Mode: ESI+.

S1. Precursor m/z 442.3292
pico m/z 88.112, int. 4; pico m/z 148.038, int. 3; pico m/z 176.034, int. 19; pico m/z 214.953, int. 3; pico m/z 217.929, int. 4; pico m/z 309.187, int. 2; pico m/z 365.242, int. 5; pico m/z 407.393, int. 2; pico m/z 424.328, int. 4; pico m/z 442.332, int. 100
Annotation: Fragments with one fitting formula: 88.112 C5H14N+. Formula candidates: C21H49NO6P+ (score 0.23, explains 45%). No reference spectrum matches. Observed at 237 s.

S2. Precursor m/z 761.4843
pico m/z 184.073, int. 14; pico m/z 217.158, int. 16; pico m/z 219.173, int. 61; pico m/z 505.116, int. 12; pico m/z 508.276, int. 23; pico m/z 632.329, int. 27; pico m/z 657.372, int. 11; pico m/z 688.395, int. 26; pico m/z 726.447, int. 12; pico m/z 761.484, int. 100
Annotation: Precursor loses H2O + NH3 to 726.447. No confident formula. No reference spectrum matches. Observed at 240 s.

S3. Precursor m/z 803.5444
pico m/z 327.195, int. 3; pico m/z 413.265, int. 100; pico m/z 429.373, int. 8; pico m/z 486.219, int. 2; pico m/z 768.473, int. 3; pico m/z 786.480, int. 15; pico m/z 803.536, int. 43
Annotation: Tentative composition C48H76NaO8+. Class: Steroids and steroid derivatives. (p = 0.50). Observed at 253 s.
Fragment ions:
  803.536: precursor
  429.373: C29H49O2+
  413.265: C24H38NaO4+

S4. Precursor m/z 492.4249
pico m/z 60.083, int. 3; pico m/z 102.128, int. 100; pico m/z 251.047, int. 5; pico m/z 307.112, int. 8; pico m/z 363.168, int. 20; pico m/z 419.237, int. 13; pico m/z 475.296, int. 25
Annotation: Fragments with one fitting formula: 102.128 C6H16N+. Formula candidates: C27H58NO6+ (score 0.16, explains 36%). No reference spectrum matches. Observed at 254 s.

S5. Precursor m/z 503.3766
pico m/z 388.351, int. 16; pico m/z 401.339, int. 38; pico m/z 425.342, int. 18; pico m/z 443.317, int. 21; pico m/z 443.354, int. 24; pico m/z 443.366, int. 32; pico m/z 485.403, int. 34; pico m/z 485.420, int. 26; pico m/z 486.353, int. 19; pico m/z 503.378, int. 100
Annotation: Precursor loses NH3 to 486.353, C2H4O2 to 443.354. No confident formula. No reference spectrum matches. Observed at 265 s.

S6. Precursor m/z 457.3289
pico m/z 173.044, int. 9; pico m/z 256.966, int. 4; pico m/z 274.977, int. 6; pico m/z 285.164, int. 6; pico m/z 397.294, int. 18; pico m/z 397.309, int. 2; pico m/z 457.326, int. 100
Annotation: Tentative composition C27H46NaO4+. Another ion of the same compound would help confirm this. Observed at 274 s.

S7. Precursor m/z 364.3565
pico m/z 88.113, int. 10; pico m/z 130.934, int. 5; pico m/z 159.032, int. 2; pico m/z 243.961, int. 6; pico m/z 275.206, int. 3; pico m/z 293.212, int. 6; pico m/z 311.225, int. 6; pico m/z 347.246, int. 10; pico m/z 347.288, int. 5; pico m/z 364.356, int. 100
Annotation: Fragments with one fitting formula: 88.113 C5H14N+. No confident formula. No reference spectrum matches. Observed at 277 s.

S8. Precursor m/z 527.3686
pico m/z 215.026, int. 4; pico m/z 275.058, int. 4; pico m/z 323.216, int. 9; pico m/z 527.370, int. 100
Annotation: Tentative composition C31H52NaO5+. Another ion of the same compound would help confirm this. Observed at 280 s.

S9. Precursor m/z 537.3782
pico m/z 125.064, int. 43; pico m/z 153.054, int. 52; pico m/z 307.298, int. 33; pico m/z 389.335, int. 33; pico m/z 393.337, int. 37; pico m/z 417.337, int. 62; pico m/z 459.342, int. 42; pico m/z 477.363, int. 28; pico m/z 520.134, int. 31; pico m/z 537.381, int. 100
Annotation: No confident formula. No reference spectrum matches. Observed at 303 s.

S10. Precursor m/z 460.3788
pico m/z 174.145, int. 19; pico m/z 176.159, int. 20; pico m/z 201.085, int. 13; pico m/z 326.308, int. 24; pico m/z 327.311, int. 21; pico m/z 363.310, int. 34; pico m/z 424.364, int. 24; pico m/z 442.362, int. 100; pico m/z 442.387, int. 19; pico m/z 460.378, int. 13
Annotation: Tentative composition C29H50NO3+. Observed at 304 s.

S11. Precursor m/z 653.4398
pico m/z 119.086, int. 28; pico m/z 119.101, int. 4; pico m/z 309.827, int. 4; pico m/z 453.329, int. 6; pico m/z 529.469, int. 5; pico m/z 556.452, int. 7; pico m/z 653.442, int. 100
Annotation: Tentative composition C40H61O7+. Another ion of the same compound would help confirm this. (p = 0.76). Observed at 328 s.
Fragment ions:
  653.442: precursor
  119.086: C9H11+

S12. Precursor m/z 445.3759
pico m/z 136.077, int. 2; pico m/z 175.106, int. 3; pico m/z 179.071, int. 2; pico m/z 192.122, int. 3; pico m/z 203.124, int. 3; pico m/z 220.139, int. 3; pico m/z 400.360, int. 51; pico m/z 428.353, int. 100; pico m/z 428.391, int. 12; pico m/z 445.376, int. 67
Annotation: Formula candidates: C28H49N2O2+ (score 0.87, explains 50%). If right, neutral C28H48N2O2, [M+H]+. Assuming C28H49N2O2+: peaks explained: 428.353 C28H46NO2+, 400.360 C27H46NO+. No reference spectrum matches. Observed at 335 s.

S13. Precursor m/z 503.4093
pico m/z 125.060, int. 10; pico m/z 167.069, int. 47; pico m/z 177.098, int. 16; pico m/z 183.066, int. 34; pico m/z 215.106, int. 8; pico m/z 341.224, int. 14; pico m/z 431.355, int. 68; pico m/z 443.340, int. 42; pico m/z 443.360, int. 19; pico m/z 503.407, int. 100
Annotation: Fragments with one fitting formula: 125.060 C7H9O2+. No confident formula. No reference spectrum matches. Observed at 342 s.

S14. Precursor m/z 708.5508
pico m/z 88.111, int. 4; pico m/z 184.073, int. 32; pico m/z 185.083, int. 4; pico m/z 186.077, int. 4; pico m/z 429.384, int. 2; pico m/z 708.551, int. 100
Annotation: Formula candidates: C38H79NO8P+ (score 0.10, explains 84%). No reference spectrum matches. Observed at 345 s.

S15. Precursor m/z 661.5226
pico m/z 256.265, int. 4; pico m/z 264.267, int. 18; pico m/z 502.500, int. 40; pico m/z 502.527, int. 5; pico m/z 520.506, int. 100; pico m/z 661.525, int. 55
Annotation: Probably PE-Cer 34:1;O2, C36H73N2O6P, as [M+H]+. (p = 0.73). Observed at 360 s.
Fragment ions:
  661.525: precursor
  520.506: C34H66NO2+
  502.500: C34H64NO+
  264.267: C18H34N+

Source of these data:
Organism: Homo sapiens
Clinical group: metabolic syndrome
Material: plasma
Time: visit 1
Project: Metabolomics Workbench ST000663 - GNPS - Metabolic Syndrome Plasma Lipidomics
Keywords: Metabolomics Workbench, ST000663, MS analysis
